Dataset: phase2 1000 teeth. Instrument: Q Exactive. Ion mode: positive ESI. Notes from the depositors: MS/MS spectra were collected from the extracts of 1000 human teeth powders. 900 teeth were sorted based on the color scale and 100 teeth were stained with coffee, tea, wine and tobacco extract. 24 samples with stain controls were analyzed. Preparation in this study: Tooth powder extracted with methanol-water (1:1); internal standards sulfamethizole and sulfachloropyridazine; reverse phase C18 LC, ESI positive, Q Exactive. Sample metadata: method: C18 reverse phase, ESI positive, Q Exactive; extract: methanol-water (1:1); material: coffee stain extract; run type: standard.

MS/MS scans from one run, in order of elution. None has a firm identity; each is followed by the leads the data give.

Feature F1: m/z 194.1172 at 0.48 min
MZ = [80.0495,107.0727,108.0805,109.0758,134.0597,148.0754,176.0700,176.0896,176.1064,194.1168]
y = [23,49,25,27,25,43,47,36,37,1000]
assignment = ["C5H6N+","C7H9N+•","C7H10N+","","C8H8NO+","C9H10NO+","","","C11H14NO+","C11H16NO2+ precursor"]
Which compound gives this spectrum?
C11H16NO2+; most likely C11H15NO2 as [M+H]+. No structure assigned. Confidence 0.84.

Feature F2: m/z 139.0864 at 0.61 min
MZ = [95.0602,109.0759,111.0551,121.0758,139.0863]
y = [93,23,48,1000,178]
assignment = ["C5H7N2+","","C5H7N2O+","C7H9N2+","C7H11N2O+ precursor"]
Annotation?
Tentative composition C7H11N2O+. Confidence 0.73.

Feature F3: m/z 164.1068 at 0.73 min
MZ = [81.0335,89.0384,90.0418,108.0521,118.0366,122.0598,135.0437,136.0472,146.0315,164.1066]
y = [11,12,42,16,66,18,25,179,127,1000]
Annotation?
Tentative composition C10H14NO+.

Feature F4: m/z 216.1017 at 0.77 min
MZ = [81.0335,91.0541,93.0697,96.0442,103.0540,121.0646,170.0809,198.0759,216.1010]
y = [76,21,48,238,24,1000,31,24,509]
assignment = ["C5H5O+","","C7H9+","C5H6NO+","","C8H9O+","","","C13H14NO2+ precursor"]
Best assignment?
C13H14NO2+; most likely C13H13NO2 as [M+H]+. No structure assigned. Confidence 0.78.
Chance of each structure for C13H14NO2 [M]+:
0.19 Oc1ccc(CC[n+]2cccc(O)c2)cc1 (in silico)
0.81 none of these

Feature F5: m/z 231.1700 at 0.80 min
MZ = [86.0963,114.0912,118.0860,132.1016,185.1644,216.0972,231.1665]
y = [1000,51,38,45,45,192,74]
assignment = ["C5H12N+","C6H12NO+","","C6H14NO2+","C10H21N2O+","",""]
Which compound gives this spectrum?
[M+H]+ of C11H22N2O3; a weak lead is H-Ile-Val-OH, CCC(C)C(N)C(=O)NC(C(=O)O)C(C)C or something close to it. Confidence 0.55.
Chance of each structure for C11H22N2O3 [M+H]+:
0.50 H-Ile-Val-OH, CCC(C)C(N)C(=O)NC(C(=O)O)C(C)C
0.06 Leucylvaline, CC(C)CC(N)C(=O)NC(C(=O)O)C(C)C
0.44 none of these

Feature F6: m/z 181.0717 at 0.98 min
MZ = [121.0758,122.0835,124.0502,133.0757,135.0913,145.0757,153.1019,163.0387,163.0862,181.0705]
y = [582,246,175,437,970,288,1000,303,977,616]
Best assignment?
C7H9N4O2+; most likely C7H8N4O2 as [M+H]+. No structure assigned. Much of the strong signal is not assigned to this ion.

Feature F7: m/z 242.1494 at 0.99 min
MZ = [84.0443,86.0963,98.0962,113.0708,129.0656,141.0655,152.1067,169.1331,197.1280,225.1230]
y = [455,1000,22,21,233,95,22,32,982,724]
assignment = ["C4H6NO+","C5H12N+","","","C5H9N2O2+","C6H9N2O2+","","","C10H17N2O2+","C11H17N2O3+"]
Best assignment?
[M+H]+ of C11H19N3O3; a weak lead is CC(C)CC1NC(=O)C(CCC(N)=O)NC1=O or something close to it. Likely class: Carboxylic acids and derivatives. Confidence 0.64.
Chance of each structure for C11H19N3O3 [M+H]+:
0.64 CC(C)CC1NC(=O)C(CCC(N)=O)NC1=O
0.03 3-(5-butan-2-yl-3,6-dioxopiperazin-2-yl)propanamide, CCC(C)C1NC(=O)C(CCC(N)=O)NC1=O (in silico)
0.33 none of these

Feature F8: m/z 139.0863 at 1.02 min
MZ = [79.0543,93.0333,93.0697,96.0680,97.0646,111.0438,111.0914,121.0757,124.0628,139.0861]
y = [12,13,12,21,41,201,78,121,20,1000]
assignment = ["C6H7+","C6H5O+","","","C6H9O+","","C6H11N2+","C7H9N2+","","C7H11N2O+ precursor"]
What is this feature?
C7H11N2O+; most likely C7H10N2O as [M+H]+. No structure assigned. Confidence 0.75.

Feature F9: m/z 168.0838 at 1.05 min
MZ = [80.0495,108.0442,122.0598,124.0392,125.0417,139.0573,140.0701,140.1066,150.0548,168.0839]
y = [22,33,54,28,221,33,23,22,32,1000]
assignment = ["C5H6N+","","","","C7H9S+","C8H11S+","","","","C9H14NS+ precursor"]
Which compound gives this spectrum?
Tentative composition C9H14NS+. Confidence 0.84.

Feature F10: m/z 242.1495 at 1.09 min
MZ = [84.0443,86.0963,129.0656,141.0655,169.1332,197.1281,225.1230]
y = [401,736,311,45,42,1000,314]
assignment = ["C4H6NO+","C5H12N+","C5H9N2O2+","C6H9N2O2+","C9H17N2O+","C10H17N2O2+","C11H17N2O3+"]
What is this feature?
[M+H]+ of C11H19N3O3; a weak lead is CC(C)CC1NC(=O)C(CCC(N)=O)NC1=O or something close to it. Likely class: Carboxylic acids and derivatives. Confidence 0.64.
Chance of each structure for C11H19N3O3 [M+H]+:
0.64 CC(C)CC1NC(=O)C(CCC(N)=O)NC1=O
0.03 3-(5-butan-2-yl-3,6-dioxopiperazin-2-yl)propanamide, CCC(C)C1NC(=O)C(CCC(N)=O)NC1=O (in silico)
0.33 none of these

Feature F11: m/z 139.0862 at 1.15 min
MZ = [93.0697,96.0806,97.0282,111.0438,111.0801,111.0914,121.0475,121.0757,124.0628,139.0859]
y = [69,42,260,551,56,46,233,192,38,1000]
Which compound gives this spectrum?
C7H11N2O+; most likely C7H10N2O as [M+H]+. No structure assigned.

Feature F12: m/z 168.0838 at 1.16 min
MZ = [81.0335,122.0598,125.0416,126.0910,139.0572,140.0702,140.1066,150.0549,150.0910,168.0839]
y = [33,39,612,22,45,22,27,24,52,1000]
assignment = ["","","C7H9S+","","C8H11S+","","","","","C9H14NS+ precursor"]
Which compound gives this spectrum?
Tentative composition C9H14NS+. Confidence 0.84.

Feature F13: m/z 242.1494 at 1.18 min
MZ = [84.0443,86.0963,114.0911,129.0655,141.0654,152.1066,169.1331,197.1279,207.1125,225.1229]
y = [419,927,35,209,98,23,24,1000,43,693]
assignment = ["C4H6NO+","C5H12N+","","C5H9N2O2+","C6H9N2O2+","","","C10H17N2O2+","C11H15N2O2+","C11H17N2O3+"]
Best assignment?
[M+H]+ of C11H19N3O3; a weak lead is CC(C)CC1NC(=O)C(CCC(N)=O)NC1=O or something close to it. Likely class: Carboxylic acids and derivatives. Confidence 0.64.
Chance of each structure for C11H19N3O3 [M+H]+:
0.64 CC(C)CC1NC(=O)C(CCC(N)=O)NC1=O
0.03 3-(5-butan-2-yl-3,6-dioxopiperazin-2-yl)propanamide, CCC(C)C1NC(=O)C(CCC(N)=O)NC1=O (in silico)
0.33 none of these

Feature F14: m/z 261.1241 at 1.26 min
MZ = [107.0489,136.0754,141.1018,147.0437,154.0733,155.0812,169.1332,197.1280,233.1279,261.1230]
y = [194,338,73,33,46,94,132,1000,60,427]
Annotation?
C14H17N2O3+; most likely C14H16N2O3 as [M+H]+. No structure assigned.

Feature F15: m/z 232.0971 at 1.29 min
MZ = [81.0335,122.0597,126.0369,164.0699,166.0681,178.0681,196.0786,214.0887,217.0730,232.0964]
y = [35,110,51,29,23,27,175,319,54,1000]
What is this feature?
Tentative composition C13H14NO3+.
